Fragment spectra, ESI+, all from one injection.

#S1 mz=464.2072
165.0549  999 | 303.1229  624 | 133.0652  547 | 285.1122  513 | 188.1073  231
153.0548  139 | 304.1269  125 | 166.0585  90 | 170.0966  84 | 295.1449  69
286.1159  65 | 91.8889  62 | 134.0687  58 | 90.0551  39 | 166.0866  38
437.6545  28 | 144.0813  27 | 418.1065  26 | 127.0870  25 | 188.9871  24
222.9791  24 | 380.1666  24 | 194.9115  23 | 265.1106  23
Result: Assigned ions: 303.1229 C17H19O5+, 165.0549 C9H9O3+, 133.0652 C9H9O+. Ion formula probably C27H30NO6+. Retention 249 s.

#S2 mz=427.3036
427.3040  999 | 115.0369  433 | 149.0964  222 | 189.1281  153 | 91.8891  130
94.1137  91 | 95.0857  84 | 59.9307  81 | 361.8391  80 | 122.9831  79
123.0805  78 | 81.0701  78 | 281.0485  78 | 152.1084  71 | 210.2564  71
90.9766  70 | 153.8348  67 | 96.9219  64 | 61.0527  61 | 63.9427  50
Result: By mass alone: 149.0964 C10H13O+, 123.0805 C8H11O+, 95.0857 C7H11+. Retention 321 s.

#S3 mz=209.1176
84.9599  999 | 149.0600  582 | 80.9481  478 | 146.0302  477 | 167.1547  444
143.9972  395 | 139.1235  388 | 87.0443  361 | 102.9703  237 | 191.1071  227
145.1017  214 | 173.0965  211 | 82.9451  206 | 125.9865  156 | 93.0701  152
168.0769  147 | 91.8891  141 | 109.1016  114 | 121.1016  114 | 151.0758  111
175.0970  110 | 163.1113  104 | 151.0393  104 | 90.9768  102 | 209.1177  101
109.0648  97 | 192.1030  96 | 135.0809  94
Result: Mass differences fit H2O to 191.1071, 2 H2O to 173.0965, CH2O2 to 163.1113, CH2O2 + H2O to 145.1017. Peaks explained: 149.0600 C9H9O2+, 87.0443 C4H7O2+. Ion formula probably C12H17O3+. Much of the strong signal is not assigned to this ion. Retention 301 s.

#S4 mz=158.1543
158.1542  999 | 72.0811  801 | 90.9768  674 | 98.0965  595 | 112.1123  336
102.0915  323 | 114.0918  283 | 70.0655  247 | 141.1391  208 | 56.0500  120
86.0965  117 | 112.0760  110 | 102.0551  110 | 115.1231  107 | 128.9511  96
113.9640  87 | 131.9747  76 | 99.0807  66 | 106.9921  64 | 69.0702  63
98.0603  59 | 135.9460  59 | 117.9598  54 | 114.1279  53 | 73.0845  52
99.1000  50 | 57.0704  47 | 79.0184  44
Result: Mass differences fit C2H6O to 112.1123, C4H8 to 102.0915. Likely formula C9H19NO ([M+H]+, ion C9H20NO+). Retention 347 s.

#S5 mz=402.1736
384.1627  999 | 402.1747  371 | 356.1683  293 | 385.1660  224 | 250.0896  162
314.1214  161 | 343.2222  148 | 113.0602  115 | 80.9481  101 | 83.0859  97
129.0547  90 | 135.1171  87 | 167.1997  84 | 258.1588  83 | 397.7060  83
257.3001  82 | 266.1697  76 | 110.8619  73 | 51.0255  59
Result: Mass differences fit H2O to 384.1627, CH2O2 to 356.1683. Tentative formulas, best first: C16H29NNaO9+ (score 0.62, explains 58%); C22H28NO4S+ (score 0.37, explains 58%). Top candidate: [M+Na]+ of C16H29NO9. If C16H29NNaO9+: assigned ions: 384.1627 C16H27NNaO8+, 356.1683 C15H27NNaO7+, 314.1214 C12H21NNaO7+, 250.0896 C7H17NNaO7+, 113.0602 C6H9O2+, 83.0859 C6H11+. Retention 337 s.

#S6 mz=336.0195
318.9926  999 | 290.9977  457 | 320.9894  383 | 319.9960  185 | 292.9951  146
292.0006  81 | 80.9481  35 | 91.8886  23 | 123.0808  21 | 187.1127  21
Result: Mass differences fit NH3 to 318.9926, CH3NO to 290.9977. Peaks explained: 318.9926 C16H9Cl2O3+, 290.9977 C15H9Cl2O2+. Ion formula probably C16H12Cl2NO3+. Retention 282 s.

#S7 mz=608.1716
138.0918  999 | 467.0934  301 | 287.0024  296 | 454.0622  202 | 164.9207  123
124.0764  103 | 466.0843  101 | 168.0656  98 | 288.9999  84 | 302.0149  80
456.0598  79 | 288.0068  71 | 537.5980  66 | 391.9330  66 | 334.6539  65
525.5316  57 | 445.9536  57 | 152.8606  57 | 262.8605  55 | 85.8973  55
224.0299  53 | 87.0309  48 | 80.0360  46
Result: By mass alone: 168.0656 C8H10NO3+, 138.0918 C8H12NO+, 124.0764 C7H10NO+. Retention 252 s.

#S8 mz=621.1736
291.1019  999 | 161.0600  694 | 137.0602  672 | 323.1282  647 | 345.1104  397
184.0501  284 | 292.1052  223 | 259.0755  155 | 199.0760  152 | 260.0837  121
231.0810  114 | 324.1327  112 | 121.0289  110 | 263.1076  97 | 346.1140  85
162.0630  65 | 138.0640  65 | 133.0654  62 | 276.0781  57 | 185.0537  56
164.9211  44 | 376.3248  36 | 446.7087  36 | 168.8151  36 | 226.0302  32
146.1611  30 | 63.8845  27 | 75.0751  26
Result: Likely Quiquesetinerviusin a, COc1cc(C2Oc3c(OC)cc(C=CCOC(=O)c4ccc(O)cc4)cc3C2COC(=O)c2ccc(O)cc2)ccc1O (C34H30O10, [M+Na]+). This ion alone may not settle the call. Retention 289 s.

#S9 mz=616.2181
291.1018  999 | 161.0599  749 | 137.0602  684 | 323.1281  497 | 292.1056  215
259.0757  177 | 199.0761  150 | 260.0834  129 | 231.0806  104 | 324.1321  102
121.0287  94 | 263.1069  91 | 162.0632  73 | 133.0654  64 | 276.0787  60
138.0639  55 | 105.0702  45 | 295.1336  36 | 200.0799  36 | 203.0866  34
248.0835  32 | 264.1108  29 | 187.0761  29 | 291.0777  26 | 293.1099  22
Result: Fragment formulas: 323.1281 C20H19O4+, 291.1018 C19H15O3+, 259.0757 C18H11O2+, 199.0761 C13H11O2+, 161.0599 C10H9O2+, 137.0602 C8H9O2+. Likely Quiquesetinerviusin a, COc1cc(C2Oc3c(OC)cc(C=CCOC(=O)c4ccc(O)cc4)cc3C2COC(=O)c2ccc(O)cc2)ccc1O (C34H30O10, [M+NH4]+). Retention 289 s.
Ranked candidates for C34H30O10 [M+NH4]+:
  Quiquesetinerviusin a, COc1cc(C2Oc3c(OC)cc(C=CCOC(=O)c4ccc(O)cc4)cc3C2COC(=O)c2ccc(O)cc2)ccc1O, p=75%
  none of these, p=25%

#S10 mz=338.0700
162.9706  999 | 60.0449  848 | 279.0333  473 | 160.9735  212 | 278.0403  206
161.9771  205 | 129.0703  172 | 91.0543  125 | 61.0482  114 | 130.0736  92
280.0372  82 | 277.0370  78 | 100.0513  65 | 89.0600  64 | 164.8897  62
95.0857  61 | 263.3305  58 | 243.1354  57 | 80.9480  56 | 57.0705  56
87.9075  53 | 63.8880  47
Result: By mass alone: 129.0703 C10H9+, 91.0543 C7H7+, 60.0449 C2H6NO+. Retention 310 s.

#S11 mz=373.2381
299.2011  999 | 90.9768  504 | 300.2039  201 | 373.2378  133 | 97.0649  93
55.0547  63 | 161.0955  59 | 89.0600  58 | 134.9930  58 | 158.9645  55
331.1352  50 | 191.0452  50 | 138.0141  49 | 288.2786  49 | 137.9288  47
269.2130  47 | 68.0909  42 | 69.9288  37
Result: Assigned ions: 299.2011 C20H27O2+, 161.0955 C11H13O+, 97.0649 C6H9O+, 55.0547 C4H7+. Ion formula probably C23H33O4+. Retention 340 s.
Ranked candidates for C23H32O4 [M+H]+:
  CCOC(=O)CC1CC(=O)C2(C)CCC3C(CCC4=CC(=O)CCC43C)C12, p=13%
  none of these, p=87%

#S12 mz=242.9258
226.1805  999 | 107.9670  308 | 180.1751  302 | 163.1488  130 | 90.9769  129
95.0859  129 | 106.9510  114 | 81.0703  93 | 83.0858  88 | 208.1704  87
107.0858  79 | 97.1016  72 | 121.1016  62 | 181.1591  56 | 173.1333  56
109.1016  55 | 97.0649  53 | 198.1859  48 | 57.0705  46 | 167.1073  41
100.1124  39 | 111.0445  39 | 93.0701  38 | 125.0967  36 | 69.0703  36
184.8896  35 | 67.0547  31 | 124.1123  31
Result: No annotation. Retention 339 s.

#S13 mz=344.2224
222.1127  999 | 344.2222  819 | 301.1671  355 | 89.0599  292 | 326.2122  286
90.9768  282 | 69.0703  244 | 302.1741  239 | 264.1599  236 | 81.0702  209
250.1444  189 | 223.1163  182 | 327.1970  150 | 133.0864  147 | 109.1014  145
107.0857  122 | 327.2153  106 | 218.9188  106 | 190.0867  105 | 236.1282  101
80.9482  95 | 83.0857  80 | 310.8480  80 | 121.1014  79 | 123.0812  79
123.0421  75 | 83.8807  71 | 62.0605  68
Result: Mass differences fit NH3 to 327.1970, H2O to 326.2122. Fragments: 326.2122 C21H28NO2+, 222.1127 C12H16NO3+, 69.0703 C5H9+. Likely formula C21H29NO3 ([M+H]+, ion C21H30NO3+). Class: Prenol lipids. Retention 311 s.
Ranked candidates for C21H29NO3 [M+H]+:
  C=C(C)C1CCC(C)=CC1c1c(O)cc(CCCCC)c(N=O)c1O, p=28%
  C=C(C)C1CCC(C)=CC1c1c(O)cc(CCC)c(C(=O)NC)c1O, p=5%
  none of these, p=67%

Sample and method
Organism: Homo sapiens
Instrument: Q Exactive
Preparation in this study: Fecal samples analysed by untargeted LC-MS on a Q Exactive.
Material: feces
Clinical group: inflammatory bowel disease
Project: IBD Stool Samples Metabolomics
